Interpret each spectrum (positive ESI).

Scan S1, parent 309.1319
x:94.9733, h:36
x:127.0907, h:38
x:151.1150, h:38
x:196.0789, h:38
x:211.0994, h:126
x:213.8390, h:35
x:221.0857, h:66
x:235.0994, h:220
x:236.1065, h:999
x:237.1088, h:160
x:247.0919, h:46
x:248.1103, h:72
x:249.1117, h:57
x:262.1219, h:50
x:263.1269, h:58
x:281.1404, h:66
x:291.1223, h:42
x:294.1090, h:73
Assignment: Likely metal adduct ion. RT = 195 s

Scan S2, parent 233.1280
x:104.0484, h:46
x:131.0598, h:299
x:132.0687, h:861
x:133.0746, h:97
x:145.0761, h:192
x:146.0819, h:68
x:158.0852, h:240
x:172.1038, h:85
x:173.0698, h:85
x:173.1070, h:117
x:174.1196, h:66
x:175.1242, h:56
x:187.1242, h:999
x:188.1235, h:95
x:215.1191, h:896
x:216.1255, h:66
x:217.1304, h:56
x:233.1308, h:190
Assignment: [M+H]+ of C13H16N2O2; a weak lead is Pirmagrel, O=C(O)CCCCCc1cccc2cncn12 or something close to it. RT = 165 s.
Assigned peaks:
  104.0484 C7H6N+
  131.0598 C8H7N2+
  145.0761 C9H9N2+ (C4H8O2 lost)
  173.0698 C10H9N2O+ (C3H8O lost)
  173.1070 C11H13N2+ (C2H4O2 lost)
  175.1242 C11H15N2+ (C2H2O2 lost)
  187.1242 C12H15N2+ (CH2O2 lost)
  215.1191 C13H15N2O+ (H2O lost)
  233.1308 precursor
Possible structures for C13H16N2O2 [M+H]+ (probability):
  Pirmagrel, O=C(O)CCCCCc1cccc2cncn12, p=48%
  none of these, p=52%

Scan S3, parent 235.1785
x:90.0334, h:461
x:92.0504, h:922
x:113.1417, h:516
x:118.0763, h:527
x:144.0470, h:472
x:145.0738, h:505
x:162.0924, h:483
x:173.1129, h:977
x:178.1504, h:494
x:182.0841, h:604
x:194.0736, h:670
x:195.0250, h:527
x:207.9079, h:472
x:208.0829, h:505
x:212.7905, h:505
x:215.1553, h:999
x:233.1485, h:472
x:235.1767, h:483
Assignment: Unassigned. RT = 183 s

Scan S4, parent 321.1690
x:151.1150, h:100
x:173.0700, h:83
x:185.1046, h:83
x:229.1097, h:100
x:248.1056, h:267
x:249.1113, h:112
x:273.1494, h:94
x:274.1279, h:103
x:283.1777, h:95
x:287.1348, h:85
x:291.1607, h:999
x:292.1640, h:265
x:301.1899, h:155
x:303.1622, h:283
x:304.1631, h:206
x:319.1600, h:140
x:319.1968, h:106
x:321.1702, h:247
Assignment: Precursor loses H2O to 303.1622, CH2O to 291.1607. Ranked ion formulas (unconfirmed): C18H25O5+ 0.89. Top candidate: [M+H]+ of C18H24O5. Assuming C18H25O5+: fragment formulas: 303.1622 C18H23O4+, 291.1607 C17H23O4+, 273.1494 C17H21O3+, 229.1097 C11H17O5+. RT = 213 s

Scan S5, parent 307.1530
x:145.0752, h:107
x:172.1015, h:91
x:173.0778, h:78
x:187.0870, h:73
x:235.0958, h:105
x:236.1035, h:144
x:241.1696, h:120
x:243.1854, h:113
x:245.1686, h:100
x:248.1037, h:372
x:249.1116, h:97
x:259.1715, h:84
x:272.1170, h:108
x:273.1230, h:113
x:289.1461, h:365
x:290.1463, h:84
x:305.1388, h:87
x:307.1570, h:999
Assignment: Precursor loses H2O to 289.1461, H2O + NH3 to 272.1170. Ranked ion formulas (unconfirmed): C18H19N4O+ 0.42. RT = 201 s

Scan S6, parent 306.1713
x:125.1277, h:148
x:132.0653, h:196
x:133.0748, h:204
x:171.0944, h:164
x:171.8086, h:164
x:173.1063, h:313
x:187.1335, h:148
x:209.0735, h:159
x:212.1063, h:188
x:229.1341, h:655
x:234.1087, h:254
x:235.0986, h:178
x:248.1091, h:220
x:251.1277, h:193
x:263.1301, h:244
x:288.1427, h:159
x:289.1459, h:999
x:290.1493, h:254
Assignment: Ion C18H20N5+, likely [M+H]+ of C18H19N5; structure open. This scan alone may not settle the call. RT = 170 s.
Assigned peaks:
  133.0748 C8H9N2+
  173.1063 C11H13N2+
  235.0986 C14H11N4+ (C4H9N lost)
  251.1277 C15H15N4+ (C3H5N lost)
  263.1301 C16H15N4+ (C2H5N lost)
  289.1459 C18H17N4+ (NH3 lost)

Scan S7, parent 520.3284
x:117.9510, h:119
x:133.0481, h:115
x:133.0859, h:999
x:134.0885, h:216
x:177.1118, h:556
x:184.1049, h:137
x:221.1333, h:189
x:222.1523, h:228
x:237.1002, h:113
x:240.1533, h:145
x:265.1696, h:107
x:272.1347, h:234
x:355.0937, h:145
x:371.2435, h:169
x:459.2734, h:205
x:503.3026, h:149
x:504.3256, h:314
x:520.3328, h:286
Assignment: Tentative composition C22H50NO12+. RT = 206 s.
Assigned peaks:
  133.0481 C5H9O4+
  133.0859 C6H13O3+
  177.1118 C8H17O4+
  221.1333 C17H17+
  272.1347 C9H22NO8+
  371.2435 C20H35O6+
  503.3026 C22H47O12+ (NH3 lost)
  520.3328 precursor

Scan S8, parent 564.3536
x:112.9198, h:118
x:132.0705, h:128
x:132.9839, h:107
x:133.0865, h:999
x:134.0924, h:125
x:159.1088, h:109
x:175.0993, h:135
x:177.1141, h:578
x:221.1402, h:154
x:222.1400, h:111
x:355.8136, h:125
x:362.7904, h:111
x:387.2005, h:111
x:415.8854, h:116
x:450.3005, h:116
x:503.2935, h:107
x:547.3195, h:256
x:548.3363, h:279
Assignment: Tentative composition C24H54NO13+. Class: Organooxygen compounds. RT = 212 s.
Assigned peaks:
  133.0865 C6H13O3+
  221.1402 C10H21O5+

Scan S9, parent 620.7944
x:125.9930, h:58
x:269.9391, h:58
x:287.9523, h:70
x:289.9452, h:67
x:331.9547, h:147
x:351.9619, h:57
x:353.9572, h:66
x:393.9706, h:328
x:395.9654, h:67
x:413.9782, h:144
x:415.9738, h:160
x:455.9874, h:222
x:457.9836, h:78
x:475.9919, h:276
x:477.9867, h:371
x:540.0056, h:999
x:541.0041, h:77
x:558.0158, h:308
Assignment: Likely inorganic or metal-containing ion. RT = 144 s

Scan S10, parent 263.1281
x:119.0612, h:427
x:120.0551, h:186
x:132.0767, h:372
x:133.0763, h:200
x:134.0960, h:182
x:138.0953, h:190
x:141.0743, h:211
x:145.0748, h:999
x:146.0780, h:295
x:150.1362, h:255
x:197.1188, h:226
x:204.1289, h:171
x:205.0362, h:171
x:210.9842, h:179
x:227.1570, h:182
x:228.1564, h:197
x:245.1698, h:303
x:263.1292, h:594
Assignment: The ion is C16H15N4+. This scan alone may not settle the call. Some main peaks are unassigned, so the spectrum may be mixed. RT = 174 s

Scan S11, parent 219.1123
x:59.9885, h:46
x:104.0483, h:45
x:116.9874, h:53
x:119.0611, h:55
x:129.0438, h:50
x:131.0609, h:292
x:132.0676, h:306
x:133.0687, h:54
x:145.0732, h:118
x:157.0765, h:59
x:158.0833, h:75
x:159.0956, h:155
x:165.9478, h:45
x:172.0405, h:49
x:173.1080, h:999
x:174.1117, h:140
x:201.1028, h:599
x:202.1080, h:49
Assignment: [M+H]+ of C12H14N2O2; best candidate, uncertain: 5-(1H-benzimidazol-2-yl)pentanoic acid, O=C(O)CCCCc1nc2ccccc2[nH]1. Class: Benzimidazoles. RT = 118 s.
Assigned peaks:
  104.0483 C7H6N+
  119.0611 C7H7N2+
  129.0438 C8H5N2+ (C4H10O2 lost)
  131.0609 C8H7N2+ (C4H8O2 lost)
  157.0765 C10H9N2+ (C2H6O2 lost)
  173.1080 C11H13N2+ (CH2O2 lost)
  201.1028 C12H13N2O+ (H2O lost)
Possible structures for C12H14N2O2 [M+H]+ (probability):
  5-(1H-benzimidazol-2-yl)pentanoic acid, O=C(O)CCCCc1nc2ccccc2[nH]1, p=53%
  5-pyrazolo[1,5-a]pyridin-2-ylpentanoic acid, O=C(O)CCCCc1cc2ccccn2n1, p=3%
  none of these, p=44%

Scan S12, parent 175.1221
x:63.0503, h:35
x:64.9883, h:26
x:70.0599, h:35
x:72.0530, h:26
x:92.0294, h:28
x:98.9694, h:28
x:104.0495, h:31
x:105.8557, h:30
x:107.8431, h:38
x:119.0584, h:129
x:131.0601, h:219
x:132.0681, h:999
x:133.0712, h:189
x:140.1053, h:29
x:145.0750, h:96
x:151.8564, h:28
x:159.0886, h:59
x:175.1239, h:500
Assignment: Ion C11H15N2+, likely [M+H]+ of C11H14N2; structure open. This scan alone may not settle the call. RT = 172 s.
Assigned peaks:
  131.0601 C8H7N2+ (C3H8 lost)
  145.0750 C9H9N2+ (C2H6 lost)
  175.1239 precursor
Possible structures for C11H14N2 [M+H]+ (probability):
  2-Butyl-1H-benzimidazole, CCCCc1nc2ccccc2[nH]1, p=39%
  none of these, p=61%

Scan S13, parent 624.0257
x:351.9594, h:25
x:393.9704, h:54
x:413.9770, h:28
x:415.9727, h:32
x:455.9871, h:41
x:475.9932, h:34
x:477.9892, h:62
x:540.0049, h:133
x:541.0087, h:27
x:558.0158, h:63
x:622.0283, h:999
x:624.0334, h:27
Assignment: Likely inorganic or metal-containing ion. This scan alone may not settle the call. RT = 188 s

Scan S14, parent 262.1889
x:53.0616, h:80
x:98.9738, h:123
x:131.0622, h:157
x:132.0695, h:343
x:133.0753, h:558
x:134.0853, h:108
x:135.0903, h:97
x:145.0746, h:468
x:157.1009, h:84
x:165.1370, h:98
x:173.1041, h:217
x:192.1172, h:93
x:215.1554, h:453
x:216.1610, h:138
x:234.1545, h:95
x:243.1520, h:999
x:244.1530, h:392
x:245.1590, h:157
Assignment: Ranked ion formulas (unconfirmed): C15H24N3O+ 0.71. Top candidate: [M+H]+ of C15H23N3O. Assuming C15H24N3O+: main product ions: 215.1554 C14H19N2+, 165.1370 C10H17N2+, 157.1009 C12H13+, 145.0746 C9H9N2+, 135.0903 C8H11N2+, 133.0753 C8H9N2+, 131.0622 C8H7N2+. RT = 203 s

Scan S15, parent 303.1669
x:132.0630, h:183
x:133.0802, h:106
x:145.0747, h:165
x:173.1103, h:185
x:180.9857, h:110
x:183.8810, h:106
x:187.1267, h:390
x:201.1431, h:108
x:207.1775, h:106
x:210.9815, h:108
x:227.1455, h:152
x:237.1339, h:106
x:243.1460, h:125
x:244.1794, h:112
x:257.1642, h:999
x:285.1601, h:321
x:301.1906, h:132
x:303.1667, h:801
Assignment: Precursor loses H2O to 285.1601, CH2O2 to 257.1642, C2H4O2 to 243.1460. Ranked ion formulas (unconfirmed): C10H28N2O6P+ 0.09. RT = 200 s

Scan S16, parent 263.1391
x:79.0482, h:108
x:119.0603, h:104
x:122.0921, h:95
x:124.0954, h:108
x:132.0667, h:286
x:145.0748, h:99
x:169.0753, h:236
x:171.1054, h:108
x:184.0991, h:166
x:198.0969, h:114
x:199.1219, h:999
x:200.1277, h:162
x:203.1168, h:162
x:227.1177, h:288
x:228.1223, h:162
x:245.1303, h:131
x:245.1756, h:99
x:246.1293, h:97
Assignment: Tentative composition C14H19N2O3+. RT = 156 s.
Assigned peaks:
  119.0603 C7H7N2+
  132.0667 C5H10NO3+
  145.0748 C9H9N2+
  169.0753 C11H9N2+ (C3H10O3 lost)
  199.1219 C13H15N2+ (CH2O2 + H2O lost)
  203.1168 C12H15N2O+ (C2H4O2 lost)
  227.1177 C14H15N2O+ (2 H2O lost)
  245.1303 C14H17N2O2+ (H2O lost)

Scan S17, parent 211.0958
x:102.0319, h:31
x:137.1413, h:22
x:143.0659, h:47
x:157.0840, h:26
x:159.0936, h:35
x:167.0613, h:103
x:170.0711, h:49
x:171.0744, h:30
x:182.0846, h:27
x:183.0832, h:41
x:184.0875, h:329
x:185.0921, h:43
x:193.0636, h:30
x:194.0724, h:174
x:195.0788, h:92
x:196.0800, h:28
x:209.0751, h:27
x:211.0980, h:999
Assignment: Ion C12H11N4+, likely [M+H]+ of C12H10N4; structure open. This scan alone may not settle the call. RT = 183 s.
Assigned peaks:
  167.0613 C11H7N2+ (CH4N2 lost)
  170.0711 C10H8N3+ (C2H3N lost)
  184.0875 C11H10N3+ (HCN lost)
  194.0724 C12H8N3+ (NH3 lost)
  211.0980 precursor
Possible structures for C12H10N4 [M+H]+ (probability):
  2,3-Phenazinediamine, Nc1cc2nc3ccccc3nc2cc1N, p=39%
  phenazine-2,7-diamine, Nc1ccc2nc3cc(N)ccc3nc2c1, p=5%
  phenazine-2,8-diamine, Nc1ccc2nc3ccc(N)cc3nc2c1, p=3%
  none of these, p=53%

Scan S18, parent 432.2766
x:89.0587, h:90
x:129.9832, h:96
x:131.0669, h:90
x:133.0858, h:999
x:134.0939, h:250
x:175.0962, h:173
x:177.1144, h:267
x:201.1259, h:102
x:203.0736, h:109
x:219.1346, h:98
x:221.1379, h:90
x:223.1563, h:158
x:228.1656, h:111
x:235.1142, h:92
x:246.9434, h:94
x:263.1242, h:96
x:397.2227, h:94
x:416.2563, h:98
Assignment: Tentative composition C18H42NO10+. RT = 193 s.
Assigned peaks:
  89.0587 C4H9O2+
  133.0858 C6H13O3+
  175.0962 C8H15O4+
  201.1259 C14H17O+
  221.1379 C10H21O5+

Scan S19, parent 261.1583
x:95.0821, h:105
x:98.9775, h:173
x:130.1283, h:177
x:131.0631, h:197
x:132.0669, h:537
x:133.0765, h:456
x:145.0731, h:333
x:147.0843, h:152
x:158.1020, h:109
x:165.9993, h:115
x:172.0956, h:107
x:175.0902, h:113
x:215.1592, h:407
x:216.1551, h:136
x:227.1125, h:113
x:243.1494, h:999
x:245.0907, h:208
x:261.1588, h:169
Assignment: Ion C15H21N2O2+, likely [M+H]+ of C15H20N2O2; structure open. Some main peaks are unassigned, so the spectrum may be mixed. RT = 206 s

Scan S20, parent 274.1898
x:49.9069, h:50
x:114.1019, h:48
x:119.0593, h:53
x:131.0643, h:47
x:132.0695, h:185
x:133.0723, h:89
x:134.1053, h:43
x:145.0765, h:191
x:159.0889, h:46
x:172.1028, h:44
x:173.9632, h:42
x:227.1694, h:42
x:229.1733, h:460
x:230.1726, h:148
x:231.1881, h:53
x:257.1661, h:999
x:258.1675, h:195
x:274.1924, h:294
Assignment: Ion C16H24N3O+, likely [M+H]+ of C16H23N3O; structure open. This scan alone may not settle the call. RT = 198 s.
Assigned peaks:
  114.1019 C5H12N3+
  119.0593 C7H7N2+
  145.0765 C9H9N2+
  231.1881 C15H23N2+ (HNCO lost)
  257.1661 C16H21N2O+ (NH3 lost)
  274.1924 precursor

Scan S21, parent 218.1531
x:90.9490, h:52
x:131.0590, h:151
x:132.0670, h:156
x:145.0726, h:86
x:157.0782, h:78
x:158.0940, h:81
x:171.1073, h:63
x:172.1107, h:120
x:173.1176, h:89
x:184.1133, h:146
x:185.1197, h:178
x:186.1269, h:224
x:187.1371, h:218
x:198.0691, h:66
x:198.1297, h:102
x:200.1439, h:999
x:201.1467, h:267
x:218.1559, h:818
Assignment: Ion C14H20NO+, likely [M+H]+ of C14H19NO; structure open. This scan alone may not settle the call. RT = 166 s.
Assigned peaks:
  172.1107 C12H14N+ (C2H6O lost)
  184.1133 C13H14N+ (CH6O lost)
  186.1269 C13H16N+ (CH4O lost)
  200.1439 C14H18N+ (H2O lost)
  218.1559 precursor

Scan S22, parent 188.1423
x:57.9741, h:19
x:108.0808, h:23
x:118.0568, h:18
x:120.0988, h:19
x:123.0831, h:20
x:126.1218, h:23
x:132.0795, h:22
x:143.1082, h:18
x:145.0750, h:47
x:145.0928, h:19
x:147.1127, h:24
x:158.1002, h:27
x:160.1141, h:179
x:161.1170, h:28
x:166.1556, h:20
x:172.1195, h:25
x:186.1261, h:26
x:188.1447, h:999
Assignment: Tentative composition C13H18N+. RT = 182 s

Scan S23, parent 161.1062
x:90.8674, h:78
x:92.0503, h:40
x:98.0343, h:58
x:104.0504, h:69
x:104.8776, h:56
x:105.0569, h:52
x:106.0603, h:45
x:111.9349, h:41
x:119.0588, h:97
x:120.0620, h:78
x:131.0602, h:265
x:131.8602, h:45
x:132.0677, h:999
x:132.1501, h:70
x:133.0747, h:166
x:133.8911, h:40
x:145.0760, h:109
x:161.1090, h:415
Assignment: Ion C10H13N2+, likely [M+H]+ of C10H12N2; structure open. RT = 115 s.
Assigned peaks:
  104.0504 C7H6N+ (C3H7N lost)
  119.0588 C7H7N2+ (C3H6 lost)
  131.0602 C8H7N2+ (C2H6 lost)
  133.0747 C8H9N2+ (C2H4 lost)
  145.0760 C9H9N2+ (CH4 lost)
  161.1090 precursor
Possible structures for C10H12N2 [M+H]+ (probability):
  2-propyl-1H-benzimidazole, CCCc1nc2ccccc2[nH]1, p=24%
  none of these, p=76%

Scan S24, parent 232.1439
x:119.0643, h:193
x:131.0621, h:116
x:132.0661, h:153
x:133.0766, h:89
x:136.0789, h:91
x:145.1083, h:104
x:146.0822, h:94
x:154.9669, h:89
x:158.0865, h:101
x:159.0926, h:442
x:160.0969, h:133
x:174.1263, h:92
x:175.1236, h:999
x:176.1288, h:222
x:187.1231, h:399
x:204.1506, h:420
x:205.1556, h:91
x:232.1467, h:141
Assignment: Precursor loses CO to 204.1506, CH3NO to 187.1231. Ranked ion formulas (unconfirmed): C13H18N3O+ 0.73. Top candidate: [M+H]+ of C13H17N3O. Assuming C13H18N3O+: assigned ions: 204.1506 C12H18N3+, 187.1231 C12H15N2+, 175.1236 C11H15N2+, 174.1263 C12H16N+, 159.0926 C10H11N2+, 133.0766 C8H9N2+, 131.0621 C8H7N2+. RT = 128 s

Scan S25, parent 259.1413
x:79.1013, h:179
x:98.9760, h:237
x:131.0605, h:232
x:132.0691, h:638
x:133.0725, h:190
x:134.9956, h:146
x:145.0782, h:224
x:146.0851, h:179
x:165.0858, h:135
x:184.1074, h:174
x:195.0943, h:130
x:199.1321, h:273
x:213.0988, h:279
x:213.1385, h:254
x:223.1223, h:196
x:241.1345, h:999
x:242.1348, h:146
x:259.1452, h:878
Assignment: Ion C15H19N2O2+, likely [M+H]+ of C15H18N2O2; structure open. This scan alone may not settle the call. RT = 176 s.
Assigned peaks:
  131.0605 C8H7N2+
  213.1385 C14H17N2+ (CH2O2 lost)
  223.1223 C15H15N2+ (2 H2O lost)
  241.1345 C15H17N2O+ (H2O lost)
  259.1452 precursor

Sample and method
MS platform: impact
Preparation in this study: Sea surface water extracted on C18 or carbon solid phase; aerosol collected as sea spray; injections of 5-20 uL; reversed-phase LC on Bruker maXis Impact QTOF.
Sample metadata: extract: carbon solid-phase filter; method: injection 20 uL; material: sea surface water
Project: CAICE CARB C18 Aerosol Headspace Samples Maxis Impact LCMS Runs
